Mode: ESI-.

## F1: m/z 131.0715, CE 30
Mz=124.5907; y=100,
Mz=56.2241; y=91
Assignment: Ion formula C6H11O3-; adduct and structure open. A better scan would help confirm this. Much of the strong signal is not assigned to this ion. It comes off at 6.7 min.

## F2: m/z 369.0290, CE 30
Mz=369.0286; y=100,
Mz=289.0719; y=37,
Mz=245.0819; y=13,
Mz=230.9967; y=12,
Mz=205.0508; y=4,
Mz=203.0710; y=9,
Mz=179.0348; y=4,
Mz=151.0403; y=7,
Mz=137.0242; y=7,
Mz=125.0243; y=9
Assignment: Tentatively Catechin 3'-sulfate, O=S(=O)(O)Oc1cc(C2Oc3cc(O)cc(O)c3CC2O)ccc1O or a related isomer (C15H14O9S, [M-H]-). Likely class: Flavonoids. (p = 0.52). It comes off at 5.8 min.
Peaks: 369.0286 C15H13O9S- (precursor); 289.0719 C15H13O6- (loss of SO3); 245.0819 C14H13O4- (loss of CO5S); 230.9967 C8H7O6S- (loss of C7H6O3); 205.0508 C11H9O4- (loss of C4H4O5S); 203.0710 C12H11O3- (loss of C3H2O6S); 179.0348 C9H7O4- (loss of C6H6O5S); 151.0403 C8H7O3-; 137.0242 C7H5O3-; 125.0243 C6H5O3-

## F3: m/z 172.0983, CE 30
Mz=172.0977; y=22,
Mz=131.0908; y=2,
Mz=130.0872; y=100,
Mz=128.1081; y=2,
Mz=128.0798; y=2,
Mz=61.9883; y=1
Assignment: Tentatively N-acetyl-l-leucine, CC(=O)NC(CC(C)C)C(=O)O or a related isomer (C8H15NO3, [M-H]-). Likely class: Carboxylic acids and derivatives. (p = 0.52). It comes off at 6.4 min.
Peaks: 172.0977 C8H14NO3- (precursor); 130.0872 C6H12NO2- (loss of C2H2O)
Chance of each structure for C8H15NO3 [M-H]-: 52% N-acetyl-l-leucine, CC(=O)NC(CC(C)C)C(=O)O; 19% N-Acetyl-allo-isoleucine, CCC(C)C(NC(C)=O)C(=O)O; 29% not listed

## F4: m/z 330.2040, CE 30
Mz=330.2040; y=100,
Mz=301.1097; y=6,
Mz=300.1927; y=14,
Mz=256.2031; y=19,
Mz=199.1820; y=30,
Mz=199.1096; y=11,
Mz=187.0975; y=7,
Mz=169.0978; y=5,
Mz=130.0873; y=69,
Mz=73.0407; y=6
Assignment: Tentatively Ser-Leu-Ile, CCC(C)C(NC(=O)C(CC(C)C)NC(=O)C(N)CO)C(=O)O or a related isomer (C15H29N3O5, [M-H]-). Likely class: Carboxylic acids and derivatives. (p = 0.51). It comes off at 6.6 min.
Peaks: 330.2040 C15H28N3O5- (precursor); 300.1927 C14H26N3O4- (loss of CH2O); 256.2031 C13H26N3O2- (loss of C2H2O3); 199.1820 C11H23N2O- (loss of C4H5NO4); 199.1096 C9H15N2O3- (loss of C6H13NO2); 187.0975 C9H15O4- (loss of C6H13N3O); 169.0978 C8H13N2O2- (loss of C7H15NO3); 130.0873 C6H12NO2-; 73.0407 C2H5N2O-
Chance of each structure for C15H29N3O5 [M-H]-: 6% Ser-Leu-Leu, CC(C)CC(NC(=O)C(CC(C)C)NC(=O)C(N)CO)C(=O)O; 5% Ser-Ile-Leu, CCC(C)C(NC(=O)C(N)CO)C(=O)NC(CC(C)C)C(=O)O; 4% Ser-Ile-Ile, CCC(C)C(NC(=O)C(NC(=O)C(N)CO)C(C)CC)C(=O)O; 4% Ser-Leu-Ile, CCC(C)C(NC(=O)C(CC(C)C)NC(=O)C(N)CO)C(=O)O; 81% not listed

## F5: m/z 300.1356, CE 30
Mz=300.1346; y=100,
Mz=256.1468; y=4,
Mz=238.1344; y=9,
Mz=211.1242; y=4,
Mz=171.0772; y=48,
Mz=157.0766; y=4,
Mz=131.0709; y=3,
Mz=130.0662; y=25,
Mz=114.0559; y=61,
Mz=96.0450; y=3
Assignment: Likely trp-pro, NC(Cc1c[nH]c2ccccc12)C(=O)N1CCCC1C(=O)O or a close isomer (C16H19N3O3, [M-H]-). Likely class: Carboxylic acids and derivatives. (p = 0.87). It comes off at 6.1 min.
Peaks: 300.1346 C16H18N3O3- (precursor); 238.1344 C15H16N3- (loss of CH2O3); 211.1242 C14H15N2- (loss of C2H3NO3); 171.0772 C7H11N2O3- (loss of C9H7N); 157.0766 C10H9N2- (loss of C6H9NO3); 130.0662 C9H8N- (loss of C7H10N2O3); 114.0559 C5H8NO2- (loss of C11H10N2O); 96.0450 C5H6NO-
Chance of each structure for C16H19N3O3 [M-H]-: 87% trp-pro, NC(Cc1c[nH]c2ccccc12)C(=O)N1CCCC1C(=O)O; 13% not listed

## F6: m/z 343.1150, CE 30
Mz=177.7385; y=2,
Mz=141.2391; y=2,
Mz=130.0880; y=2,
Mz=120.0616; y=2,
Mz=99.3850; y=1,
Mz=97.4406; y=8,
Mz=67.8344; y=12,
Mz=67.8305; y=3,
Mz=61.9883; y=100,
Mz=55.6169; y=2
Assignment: Best ion formula, uncertain: C14H19N2O8-. (p = 0.66). It comes off at 6.1 min.

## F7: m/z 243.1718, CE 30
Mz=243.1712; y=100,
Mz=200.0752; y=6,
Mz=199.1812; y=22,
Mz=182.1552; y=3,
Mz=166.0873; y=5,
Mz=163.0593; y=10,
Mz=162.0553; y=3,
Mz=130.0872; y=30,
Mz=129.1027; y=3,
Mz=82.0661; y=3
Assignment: Tentatively Leucylleucine, CC(C)CC(N)C(=O)NC(CC(C)C)C(=O)O or a related isomer (C12H24N2O3, [M-H]-). Likely class: Carboxylic acids and derivatives. (p = 0.60). It comes off at 6.0 min.
Peaks: 243.1712 C12H23N2O3- (precursor); 199.1812 C11H23N2O- (loss of CO2); 182.1552 C11H20NO- (loss of CH3NO2); 166.0873 C9H12NO2- (loss of C3H11NO); 130.0872 C6H12NO2- (loss of C6H11NO); 129.1027 C6H13N2O- (loss of C6H10O2); 82.0661 C5H8N- (loss of C7H15NO3)
Chance of each structure for C12H24N2O3 [M-H]-: 7% H-Leu-Ile-OH, CCC(C)C(NC(=O)C(N)CC(C)C)C(=O)O; 4% Leucylleucine, CC(C)CC(N)C(=O)NC(CC(C)C)C(=O)O; 89% not listed

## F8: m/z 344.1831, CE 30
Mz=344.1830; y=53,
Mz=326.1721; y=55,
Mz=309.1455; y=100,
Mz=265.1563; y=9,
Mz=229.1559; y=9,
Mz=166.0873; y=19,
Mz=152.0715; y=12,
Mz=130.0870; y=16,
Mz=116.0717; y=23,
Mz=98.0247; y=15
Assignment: Tentatively Asp-Leu-Val, CC(C)CC(NC(=O)C(N)CC(=O)O)C(=O)NC(C(=O)O)C(C)C or a related isomer (C15H27N3O6, [M-H]-). Likely class: Polypeptides. (p = 0.50). It comes off at 5.8 min.
Peaks: 344.1830 C15H26N3O6- (precursor); 326.1721 C15H24N3O5- (loss of H2O); 309.1455 C15H21N2O5- (loss of H2O + NH3); 265.1563 C14H21N2O3- (loss of CH5NO3); 229.1559 C11H21N2O3- (loss of C4H5NO3); 166.0873 C9H12NO2- (loss of C6H14N2O4); 152.0715 C8H10NO2- (loss of C7H16N2O4); 130.0870 C6H12NO2-; 116.0717 C5H10NO2-; 98.0247 C4H4NO2-
Chance of each structure for C15H27N3O6 [M-H]-: 8% Asp-Leu-Val, CC(C)CC(NC(=O)C(N)CC(=O)O)C(=O)NC(C(=O)O)C(C)C; 7% Asp-Val-Ile, CCC(C)C(NC(=O)C(NC(=O)C(N)CC(=O)O)C(C)C)C(=O)O; 6% Asp-Val-Leu, CC(C)CC(NC(=O)C(NC(=O)C(N)CC(=O)O)C(C)C)C(=O)O; 4% Asp-Ile-Val, CCC(C)C(NC(=O)C(N)CC(=O)O)C(=O)NC(C(=O)O)C(C)C; 75% not listed

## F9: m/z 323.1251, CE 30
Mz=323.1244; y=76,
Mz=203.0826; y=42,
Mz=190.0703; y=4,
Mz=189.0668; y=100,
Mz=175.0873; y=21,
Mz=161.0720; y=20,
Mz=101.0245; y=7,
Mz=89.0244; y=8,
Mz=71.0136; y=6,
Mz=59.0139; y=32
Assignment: Likely Quinoxalinedione + 2Methyl +, Cc1cc2[nH]c(=O)c(=O)n(CC(O)C(O)C(O)CO)c2cc1C (C15H20N2O6, [M-H]-). Likely class: Diazanaphthalenes. (p = 0.83). It comes off at 6.0 min.
Peaks: 323.1244 C15H19N2O6- (precursor); 203.0826 C11H11N2O2- from *Cn1c(=O)c(=O)[nH]c2cc(C)c(C)cc21; 189.0668 C10H9N2O2- from *n1c(=O)c(=O)[nH]c2cc(C)c(C)cc21; 175.0873 C10H11N2O- (loss of C5H8O5); 161.0720 C9H9N2O- (loss of C6H10O5); 101.0245 C4H5O3-; 89.0244 C3H5O3-; 71.0136 C3H3O2-; 59.0139 C2H3O2-
Chance of each structure for C15H20N2O6 [M-H]-: 83% Quinoxalinedione + 2Methyl +, Cc1cc2[nH]c(=O)c(=O)n(CC(O)C(O)C(O)CO)c2cc1C; 17% not listed

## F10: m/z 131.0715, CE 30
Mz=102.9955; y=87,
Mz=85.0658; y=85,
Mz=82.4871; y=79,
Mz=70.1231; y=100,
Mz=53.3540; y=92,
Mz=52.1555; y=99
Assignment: Ion formula C6H11O3-; adduct and structure open. Another ion of the same compound would help confirm this. Much of the strong signal is not assigned to this ion. It comes off at 6.4 min.

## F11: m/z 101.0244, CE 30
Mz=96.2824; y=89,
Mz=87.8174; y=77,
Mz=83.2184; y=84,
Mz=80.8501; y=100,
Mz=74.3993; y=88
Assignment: Best ion formula, uncertain: C4H5O3-. Possibly formed in the source. Much of the strong signal is not assigned to this ion. It comes off at 6.2 min.

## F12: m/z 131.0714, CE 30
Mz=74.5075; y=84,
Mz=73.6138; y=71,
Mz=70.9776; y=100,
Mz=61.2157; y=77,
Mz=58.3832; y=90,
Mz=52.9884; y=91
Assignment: Ion formula C6H11O3-; adduct and structure open. A better scan would help confirm this. Much of the strong signal is not assigned to this ion. It comes off at 5.9 min.

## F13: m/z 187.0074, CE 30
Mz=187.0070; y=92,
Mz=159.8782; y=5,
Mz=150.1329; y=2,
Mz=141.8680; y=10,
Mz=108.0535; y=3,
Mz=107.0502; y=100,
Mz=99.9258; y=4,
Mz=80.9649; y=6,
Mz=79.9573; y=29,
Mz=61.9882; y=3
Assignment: Likely p-Cresol sulfate, Cc1ccc(OS(=O)(=O)O)cc1 (C7H8O4S, [M-H]-). Likely class: Organic sulfuric acids and derivatives. (p = 0.73). It comes off at 6.4 min.
Peaks: 187.0070 C7H7O4S- (precursor); 107.0502 C7H7O- from *Oc1ccc(C)cc1; 80.9649 HO3S- (loss of C7H6O)
Chance of each structure for C7H8O4S [M-H]-: 73% p-Cresol sulfate, Cc1ccc(OS(=O)(=O)O)cc1; 5% o-cresol sulfate, Cc1ccccc1OS(=O)(=O)O; 22% not listed

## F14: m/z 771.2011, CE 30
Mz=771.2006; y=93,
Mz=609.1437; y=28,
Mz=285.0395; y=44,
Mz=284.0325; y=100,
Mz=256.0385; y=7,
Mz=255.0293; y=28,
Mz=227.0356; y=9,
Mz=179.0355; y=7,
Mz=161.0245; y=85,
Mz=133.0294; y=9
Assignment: Ion C33H39O21-, likely [M-H]- of C33H40O21; structure open. Likely class: Flavonoids. (p = 0.92). It comes off at 6.8 min.
Peaks: 771.2006 C33H39O21- (precursor); 609.1437 C27H29O16- (loss of C6H10O5); 285.0395 C15H9O6-; 284.0325 C15H8O6-•; 227.0356 C13H7O4-; 179.0355 C9H7O4-; 161.0245 C9H5O3-; 133.0294 C8H5O2-
Chance of each structure for C33H40O21 [M-H]-: 16% Kaempferol 3-sophorotrioside, O=c1c(OC2OC(CO)C(O)C(O)C2OC2OC(CO)C(O)C(O)C2OC2OC(CO)C(O)C(O)C2O)c(-c2ccc(O)cc2)oc2cc(O)cc(O)c12; 84% not listed

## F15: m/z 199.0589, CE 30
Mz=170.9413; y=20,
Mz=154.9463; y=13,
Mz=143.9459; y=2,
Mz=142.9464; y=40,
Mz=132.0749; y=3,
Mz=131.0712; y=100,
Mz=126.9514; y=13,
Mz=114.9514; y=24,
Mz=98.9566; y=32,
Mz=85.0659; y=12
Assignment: Ion formula C7H12NaO5-; adduct and structure open. Another ion of the same compound would help confirm this. Much of the strong signal is not assigned to this ion. The spectrum may be mixed. It comes off at 6.1 min.

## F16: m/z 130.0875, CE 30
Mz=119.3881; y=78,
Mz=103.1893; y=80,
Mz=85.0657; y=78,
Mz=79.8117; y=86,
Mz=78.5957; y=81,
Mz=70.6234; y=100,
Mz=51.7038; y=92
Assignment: Ion formula C6H12NO2-; adduct and structure open. A better scan would help confirm this. Much of the strong signal is not assigned to this ion. It comes off at 6.5 min.

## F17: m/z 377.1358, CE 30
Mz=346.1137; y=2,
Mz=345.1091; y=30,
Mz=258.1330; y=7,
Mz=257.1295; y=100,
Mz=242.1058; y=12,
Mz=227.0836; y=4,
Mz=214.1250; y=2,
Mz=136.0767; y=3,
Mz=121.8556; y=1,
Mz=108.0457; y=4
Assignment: Best ion formula, uncertain: C18H21N2O7-. (p = 0.66). It comes off at 6.3 min.
Peaks: 345.1091 C17H17N2O6- (loss of CH4O); 257.1295 C15H17N2O2- (loss of C3H4O5); 242.1058 C14H14N2O2-•; 227.0836 C13H11N2O2- (loss of C5H10O5)

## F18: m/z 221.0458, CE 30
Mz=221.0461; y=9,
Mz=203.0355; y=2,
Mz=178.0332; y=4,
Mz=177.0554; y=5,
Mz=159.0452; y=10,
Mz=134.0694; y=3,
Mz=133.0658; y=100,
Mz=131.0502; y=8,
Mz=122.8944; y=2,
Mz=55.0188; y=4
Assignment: Likely 2-Succinylbenzoate, O=C(O)CCC(=O)c1ccccc1C(=O)O (C11H10O5, [M-H]-). Likely class: Organooxygen compounds. (p = 0.74). It comes off at 6.2 min.
Peaks: 221.0461 C11H9O5- (precursor); 177.0554 C10H9O3- (loss of CO2); 159.0452 C10H7O2- (loss of CH2O3); 133.0658 C9H9O- (loss of C2O4); 131.0502 C9H7O- (loss of C2H2O4); 55.0188 C3H3O- (loss of C8H6O4)
Chance of each structure for C11H10O5 [M-H]-: 74% 2-Succinylbenzoate, O=C(O)CCC(=O)c1ccccc1C(=O)O; 26% not listed

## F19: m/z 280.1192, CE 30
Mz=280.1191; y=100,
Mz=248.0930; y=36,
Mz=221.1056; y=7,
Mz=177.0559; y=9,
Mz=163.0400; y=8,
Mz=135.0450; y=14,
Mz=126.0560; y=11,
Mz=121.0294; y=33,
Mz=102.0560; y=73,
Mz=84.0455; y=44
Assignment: Tentatively COc1cc(CCC(=O)NCCCC(=O)O)ccc1O or a related isomer (C14H19NO5, [M-H]-). (p = 0.50). It comes off at 6.1 min.
Peaks: 280.1191 C14H18NO5- (precursor); 248.0930 C13H14NO4- (loss of CH4O); 221.1056 C12H15NO3-•; 177.0559 C10H9O3- (loss of C4H9NO2); 163.0400 C9H7O3- (loss of C5H11NO2); 135.0450 C8H7O2- (loss of C6H11NO3); 126.0560 C6H8NO2- (loss of C8H10O3); 121.0294 C7H5O2- (loss of C7H13NO3); 102.0560 C4H8NO2- (loss of C10H10O3); 84.0455 C4H6NO- (loss of C10H12O4)
Chance of each structure for C14H19NO5 [M-H]-: 13% COc1cc(CCC(=O)NCCCC(=O)O)ccc1O; 3% COc1ccc(CCC(=O)NCCCC(=O)O)cc1O (in silico); 84% not listed

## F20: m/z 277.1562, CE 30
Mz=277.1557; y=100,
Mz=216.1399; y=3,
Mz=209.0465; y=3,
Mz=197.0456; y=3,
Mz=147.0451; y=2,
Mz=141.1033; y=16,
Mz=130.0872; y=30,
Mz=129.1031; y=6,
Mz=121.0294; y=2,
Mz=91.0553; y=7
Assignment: Tentatively H-Phe-Leu-OH, CC(C)CC(NC(=O)C(N)Cc1ccccc1)C(=O)O or a related isomer (C15H22N2O3, [M-H]-). Likely class: Carboxylic acids and derivatives. (p = 0.66). It comes off at 6.7 min.
Peaks: 277.1557 C15H21N2O3- (precursor); 216.1399 C14H18NO- (loss of CH3NO2); 147.0451 C9H7O2- (loss of C6H14N2O); 141.1033 C7H13N2O- (loss of C8H8O2); 130.0872 C6H12NO2- (loss of C9H9NO); 129.1031 C6H13N2O- (loss of C9H8O2); 121.0294 C7H5O2- (loss of C8H16N2O); 91.0553 C7H7- (loss of C8H14N2O3)
Chance of each structure for C15H22N2O3 [M-H]-: 13% H-Phe-Leu-OH, CC(C)CC(NC(=O)C(N)Cc1ccccc1)C(=O)O; 12% Phenylalanylisoleucine, CCC(C)C(NC(=O)C(N)Cc1ccccc1)C(=O)O; 75% not listed

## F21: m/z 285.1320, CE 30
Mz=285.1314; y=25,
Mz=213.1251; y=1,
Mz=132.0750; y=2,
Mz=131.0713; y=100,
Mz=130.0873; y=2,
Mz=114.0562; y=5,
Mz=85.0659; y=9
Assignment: Best ion formula, uncertain: C12H22NaO6-. Another ion of the same compound would help confirm this. (p = 0.90). It comes off at 6.2 min.
Peaks: 285.1314 C12H22NaO6- (precursor); 131.0713 C6H11O3- (loss of C6H11NaO3); 85.0659 C5H9O-

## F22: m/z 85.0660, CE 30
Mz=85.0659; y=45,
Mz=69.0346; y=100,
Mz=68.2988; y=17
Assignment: Ion C5H9O-, likely [M-H]- of C5H10O; structure open. A better scan would help confirm this. (p = 0.73). It comes off at 6.1 min.
Peaks: 85.0659 C5H9O- (precursor); 69.0346 C4H5O- (loss of CH4)
Chance of each structure for C5H10O [M-H]-: 31% Pentanal, CCCCC=O; 4% PRENOL, CC(C)=CCO; 65% not listed

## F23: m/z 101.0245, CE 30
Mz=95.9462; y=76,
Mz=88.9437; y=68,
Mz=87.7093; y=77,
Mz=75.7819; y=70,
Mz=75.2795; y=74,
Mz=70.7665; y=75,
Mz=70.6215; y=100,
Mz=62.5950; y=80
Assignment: Best ion formula, uncertain: C4H5O3-. A better scan would help confirm this. Much of the strong signal is not assigned to this ion. It comes off at 6.5 min.

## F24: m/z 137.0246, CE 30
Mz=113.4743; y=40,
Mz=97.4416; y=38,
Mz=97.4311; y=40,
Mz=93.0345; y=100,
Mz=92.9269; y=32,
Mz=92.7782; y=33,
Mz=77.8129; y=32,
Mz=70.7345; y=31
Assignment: Ion formula C7H5O3-; adduct and structure open. A better scan would help confirm this. Much of the strong signal is not assigned to this ion. It comes off at 5.9 min.

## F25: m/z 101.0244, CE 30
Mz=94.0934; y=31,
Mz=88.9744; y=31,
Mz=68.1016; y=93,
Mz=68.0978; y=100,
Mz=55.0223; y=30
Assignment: Best ion formula, uncertain: C4H5O3-. Much of the strong signal is not assigned to this ion. It comes off at 5.9 min.

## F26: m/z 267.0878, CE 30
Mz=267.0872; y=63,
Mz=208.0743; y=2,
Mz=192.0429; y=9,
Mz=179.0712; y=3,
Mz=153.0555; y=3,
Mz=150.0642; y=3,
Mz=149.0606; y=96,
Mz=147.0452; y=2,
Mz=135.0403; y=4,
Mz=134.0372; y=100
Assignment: [M-H]- of C13H16O6; best candidate, uncertain: COc1cc(C=CC(=O)O)ccc1OCC(O)CO. Likely class: Cinnamic acids and derivatives. (p = 0.68). It comes off at 6.0 min.
Peaks: 267.0872 C13H15O6- (precursor); 149.0606 C9H9O2- (loss of C4H6O4); 134.0372 C8H6O2-•
Chance of each structure for C13H16O6 [M-H]-: 68% COc1cc(C=CC(=O)O)ccc1OCC(O)CO; 3% 1-feruloyl-glycerol, COc1cc(C=CC(=O)OCC(O)CO)ccc1O; 29% not listed

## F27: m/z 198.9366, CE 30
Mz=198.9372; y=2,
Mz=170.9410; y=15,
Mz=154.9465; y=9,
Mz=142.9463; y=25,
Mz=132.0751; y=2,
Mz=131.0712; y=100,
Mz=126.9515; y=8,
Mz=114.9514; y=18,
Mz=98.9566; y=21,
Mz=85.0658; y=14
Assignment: Likely inorganic or metal-containing ion. (p = 0.80) The spectrum may be mixed. It comes off at 6.1 min.

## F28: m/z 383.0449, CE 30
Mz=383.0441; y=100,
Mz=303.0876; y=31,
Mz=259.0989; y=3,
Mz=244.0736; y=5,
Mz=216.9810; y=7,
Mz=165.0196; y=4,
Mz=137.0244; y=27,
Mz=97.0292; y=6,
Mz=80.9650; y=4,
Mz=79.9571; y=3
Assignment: Tentatively 3'-Methylepicatechin-4'-sulfate, COc1cc(C2Oc3cc(O)cc(O)c3CC2O)ccc1OS(=O)(=O)O or a related isomer (C16H16O9S, [M-H]-). Likely class: Flavonoids. (p = 0.50). It comes off at 6.4 min.
Peaks: 383.0441 C16H15O9S- (precursor); 303.0876 C16H15O6- (loss of SO3); 244.0736 C14H12O4-•; 216.9810 C7H5O6S- (loss of C9H10O3); 165.0196 C8H5O4-; 137.0244 C7H5O3-; 97.0292 C5H5O2-; 80.9650 HO3S-

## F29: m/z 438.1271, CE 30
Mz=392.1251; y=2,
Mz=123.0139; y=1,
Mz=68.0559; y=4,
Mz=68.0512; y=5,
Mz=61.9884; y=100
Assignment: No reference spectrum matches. Tentative formulas, best first: C16H24NO13- (score 0.52, explains 73%). It comes off at 5.9 min.

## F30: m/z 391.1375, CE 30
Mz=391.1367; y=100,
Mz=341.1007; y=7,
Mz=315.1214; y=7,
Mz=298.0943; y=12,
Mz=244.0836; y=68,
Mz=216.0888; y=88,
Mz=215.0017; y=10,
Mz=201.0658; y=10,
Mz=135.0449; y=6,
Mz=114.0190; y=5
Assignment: Likely COC(=O)NC(C(=O)OC)C(O)Cc1c(C)nc2n(C)c3nc[nH]c3c(=O)n12 (C16H20N6O6, [M-H]-). Likely class: Carboxylic acids and derivatives. (p = 0.73). It comes off at 5.7 min.
Peaks: 391.1367 C16H19N6O6- (precursor); 341.1007 C15H13N6O4- (loss of CH6O2); 315.1214 C14H15N6O3- (loss of C2H4O3); 298.0943 C14H12N5O3- (loss of C2H7NO3); 216.0888 C10H10N5O- from *Cc1c(C)nc2n(C)c3nc[nH]c3c(=O)n12; 201.0658 C9H7N5O-•; 135.0449 C8H7O2-; 114.0190 C4H4NO3-
Chance of each structure for C16H20N6O6 [M-H]-: 73% COC(=O)NC(C(=O)OC)C(O)Cc1c(C)nc2n(C)c3nc[nH]c3c(=O)n12; 27% not listed

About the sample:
Mass spectrometer: Thermo Scientific Q Exactive Plus
